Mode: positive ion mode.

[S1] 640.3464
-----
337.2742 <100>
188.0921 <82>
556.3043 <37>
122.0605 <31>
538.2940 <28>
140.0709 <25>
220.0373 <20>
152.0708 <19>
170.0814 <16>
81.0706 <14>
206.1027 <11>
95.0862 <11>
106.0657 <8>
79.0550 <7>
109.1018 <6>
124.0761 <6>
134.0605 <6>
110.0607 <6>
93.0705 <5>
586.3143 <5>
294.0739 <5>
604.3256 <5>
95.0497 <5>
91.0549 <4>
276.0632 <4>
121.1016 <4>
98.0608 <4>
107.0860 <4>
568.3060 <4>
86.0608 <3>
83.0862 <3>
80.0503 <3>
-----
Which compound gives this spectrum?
Ion C29H55NO12P+, likely [M+H]+ of C29H54NO12P; structure open. Estimated probability 0.93. tR 5.3 min.
Possible structures for C29H54NO12P [M+H]+ (probability): CCCCCC=CCC=CCCCCCCCC(=O)OCC(O)COP(=O)(O)OCCNCC1(O)OCC(O)C(O)C1O 0.39; CCCCCC=CCC=CCCCCCCCC(=O)OC(CO)COP(=O)(O)OCCNCC1(O)OCC(O)C(O)C1O 0.27; Hexosyl LPE 18:2, CCCCCC=CCC=CCCCCCCCC(=O)OC(CO)COP(=O)(O)OCCNC1OC(CO)C(O)C(O)C1O 0.06; something else 0.28

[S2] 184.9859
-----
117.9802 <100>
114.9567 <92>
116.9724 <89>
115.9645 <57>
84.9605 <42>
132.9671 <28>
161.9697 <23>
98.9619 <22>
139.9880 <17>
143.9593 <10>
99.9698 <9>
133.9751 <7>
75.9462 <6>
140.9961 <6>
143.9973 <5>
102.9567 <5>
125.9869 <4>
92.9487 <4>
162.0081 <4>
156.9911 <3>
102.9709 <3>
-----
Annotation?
Likely inorganic or metal-containing ion. Estimated probability 0.80. tR 5.4 min.

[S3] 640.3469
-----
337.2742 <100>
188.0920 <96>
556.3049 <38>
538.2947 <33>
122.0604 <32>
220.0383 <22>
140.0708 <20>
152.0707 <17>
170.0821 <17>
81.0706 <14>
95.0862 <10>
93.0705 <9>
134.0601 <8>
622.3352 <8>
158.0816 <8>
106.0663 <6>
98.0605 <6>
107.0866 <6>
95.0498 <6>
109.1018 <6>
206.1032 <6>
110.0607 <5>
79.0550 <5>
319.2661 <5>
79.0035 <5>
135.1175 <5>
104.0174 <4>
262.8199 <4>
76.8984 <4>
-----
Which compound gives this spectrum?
Ion C29H55NO12P+, likely [M+H]+ of C29H54NO12P; structure open. Estimated probability 0.91. tR 5.4 min.
Possible structures for C29H54NO12P [M+H]+ (probability): CCCCCC=CCC=CCCCCCCCC(=O)OCC(O)COP(=O)(O)OCCNCC1(O)OCC(O)C(O)C1O 0.39; CCCCCC=CCC=CCCCCCCCC(=O)OC(CO)COP(=O)(O)OCCNCC1(O)OCC(O)C(O)C1O 0.27; Hexosyl LPE 18:2, CCCCCC=CCC=CCCCCCCCC(=O)OC(CO)COP(=O)(O)OCCNC1OC(CO)C(O)C(O)C1O 0.06; something else 0.28

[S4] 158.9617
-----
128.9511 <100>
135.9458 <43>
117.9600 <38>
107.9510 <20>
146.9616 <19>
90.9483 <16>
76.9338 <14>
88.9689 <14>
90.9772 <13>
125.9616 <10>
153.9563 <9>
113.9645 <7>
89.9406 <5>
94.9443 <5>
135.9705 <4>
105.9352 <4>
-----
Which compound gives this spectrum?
Likely inorganic or metal-containing ion. Estimated probability 0.80. tR 5.4 min.

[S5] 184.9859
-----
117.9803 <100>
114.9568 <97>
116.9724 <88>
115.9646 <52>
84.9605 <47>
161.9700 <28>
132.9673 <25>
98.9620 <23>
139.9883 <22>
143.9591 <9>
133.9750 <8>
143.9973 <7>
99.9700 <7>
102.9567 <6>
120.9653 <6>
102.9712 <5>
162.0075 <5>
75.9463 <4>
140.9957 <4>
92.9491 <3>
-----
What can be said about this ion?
Likely inorganic or metal-containing ion. Estimated probability 0.80. tR 5.5 min.

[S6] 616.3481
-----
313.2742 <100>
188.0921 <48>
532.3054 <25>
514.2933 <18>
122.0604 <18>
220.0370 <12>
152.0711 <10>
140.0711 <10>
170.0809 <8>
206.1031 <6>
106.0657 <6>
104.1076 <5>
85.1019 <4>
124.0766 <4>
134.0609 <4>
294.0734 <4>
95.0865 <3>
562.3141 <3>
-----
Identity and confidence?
Ion C27H55NO12P+, likely [M+H]+ of C27H54NO12P; structure open. Estimated probability 0.93. tR 5.5 min.
Possible structures for C27H54NO12P [M+H]+ (probability): CCCCCCCCCCCCCCCC(=O)OCC(O)COP(=O)(O)OCCNCC1(O)OCC(O)C(O)C1O 0.24; CCCCCCCCCCCCCCCC(=O)OC(CO)COP(=O)(O)OCCNCC1(O)OCC(O)C(O)C1O 0.09; something else 0.67

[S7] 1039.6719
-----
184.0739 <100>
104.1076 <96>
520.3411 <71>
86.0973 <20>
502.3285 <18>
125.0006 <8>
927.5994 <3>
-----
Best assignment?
Tentative composition C52H101N2O14P2+. Estimated probability 0.84. tR 5.5 min.

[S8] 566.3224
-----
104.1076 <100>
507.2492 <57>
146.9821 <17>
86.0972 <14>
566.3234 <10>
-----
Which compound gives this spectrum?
Precursor loses C3H9N to 507.2492. A weak lead: LPC 20:4, C28H50NO7P, [M+Na]+. Estimated probability 0.54. tR 5.5 min.

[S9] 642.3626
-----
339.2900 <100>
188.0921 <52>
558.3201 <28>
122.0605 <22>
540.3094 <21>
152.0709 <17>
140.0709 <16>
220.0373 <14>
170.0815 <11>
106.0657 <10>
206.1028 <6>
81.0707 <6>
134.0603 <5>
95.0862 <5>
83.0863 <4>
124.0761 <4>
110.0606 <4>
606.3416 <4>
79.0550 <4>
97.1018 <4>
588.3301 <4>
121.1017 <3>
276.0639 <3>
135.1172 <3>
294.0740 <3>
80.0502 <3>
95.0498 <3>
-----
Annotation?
Low-mass fragments fit 152.0709 C8H10NO2+, 140.0709 C7H10NO2+, 122.0605 C7H8NO+. Formula candidates: C29H57NO12P+ 0.59; C36H52NO9+ 0.25; C34H53NNaO9+ 0.13. Top candidate: [M+H]+ of C29H56NO12P. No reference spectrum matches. tR 5.7 min.

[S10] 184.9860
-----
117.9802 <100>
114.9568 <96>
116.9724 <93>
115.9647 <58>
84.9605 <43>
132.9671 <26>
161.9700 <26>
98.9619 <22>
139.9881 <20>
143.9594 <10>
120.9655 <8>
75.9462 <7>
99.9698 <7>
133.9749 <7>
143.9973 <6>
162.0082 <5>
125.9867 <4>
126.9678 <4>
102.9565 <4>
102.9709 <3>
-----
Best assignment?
Likely inorganic or metal-containing ion. Estimated probability 0.80. tR 5.7 min.

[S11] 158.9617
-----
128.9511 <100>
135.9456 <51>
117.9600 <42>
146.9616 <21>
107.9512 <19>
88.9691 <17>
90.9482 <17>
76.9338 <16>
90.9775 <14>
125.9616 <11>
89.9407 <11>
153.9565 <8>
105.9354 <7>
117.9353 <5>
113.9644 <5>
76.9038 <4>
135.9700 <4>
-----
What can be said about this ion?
Likely inorganic or metal-containing ion. Estimated probability 0.80. tR 5.7 min.

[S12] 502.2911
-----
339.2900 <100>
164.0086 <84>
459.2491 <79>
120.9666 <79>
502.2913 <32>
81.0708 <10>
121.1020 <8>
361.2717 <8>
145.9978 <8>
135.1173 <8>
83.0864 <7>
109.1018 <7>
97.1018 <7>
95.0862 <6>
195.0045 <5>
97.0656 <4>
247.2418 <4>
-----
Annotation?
Ion C23H46NNaO7P+, likely [M+Na]+ of C23H46NO7P; structure open. Likely class: Glycerophospholipids. Estimated probability 0.99. tR 5.8 min.

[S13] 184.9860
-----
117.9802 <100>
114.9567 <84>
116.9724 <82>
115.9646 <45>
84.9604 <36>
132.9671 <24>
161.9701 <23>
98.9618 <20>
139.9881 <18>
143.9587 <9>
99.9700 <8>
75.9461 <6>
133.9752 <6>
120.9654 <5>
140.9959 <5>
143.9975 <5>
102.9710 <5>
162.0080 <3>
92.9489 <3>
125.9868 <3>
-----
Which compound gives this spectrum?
Likely inorganic or metal-containing ion. Estimated probability 0.80. tR 5.8 min.

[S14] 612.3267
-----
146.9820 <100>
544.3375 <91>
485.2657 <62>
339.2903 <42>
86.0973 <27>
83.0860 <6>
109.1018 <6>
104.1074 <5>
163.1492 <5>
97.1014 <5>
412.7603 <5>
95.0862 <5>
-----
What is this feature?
Low-mass fragments fit 109.1018 C8H13+, 86.0973 C5H12N+, 83.0860 C6H11+. Often a marker: 86.0973 (leucine or isoleucine immonium); isomers are possible. No confident formula. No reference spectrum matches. tR 5.9 min.

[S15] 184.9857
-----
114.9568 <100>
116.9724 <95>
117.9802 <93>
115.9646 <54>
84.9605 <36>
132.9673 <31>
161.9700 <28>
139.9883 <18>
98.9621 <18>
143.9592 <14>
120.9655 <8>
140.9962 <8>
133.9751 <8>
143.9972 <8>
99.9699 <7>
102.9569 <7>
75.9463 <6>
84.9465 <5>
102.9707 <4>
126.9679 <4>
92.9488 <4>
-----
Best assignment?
Likely inorganic or metal-containing ion. Estimated probability 0.80. tR 5.9 min.

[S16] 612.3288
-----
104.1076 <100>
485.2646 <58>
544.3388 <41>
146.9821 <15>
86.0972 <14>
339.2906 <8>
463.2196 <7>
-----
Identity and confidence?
Tentative composition C29H52NNaO9P+. This ion alone may not settle the call. Estimated probability 0.57. tR 6.0 min.

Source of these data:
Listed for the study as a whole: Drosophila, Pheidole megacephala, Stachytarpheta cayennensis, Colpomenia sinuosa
MS platform: Q Exactive
Extract: methanol-water (4:1)
Material: insect
Method: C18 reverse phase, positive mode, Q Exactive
Latitude and longitude as deposited: 21.64 N, 158.06 E
Study: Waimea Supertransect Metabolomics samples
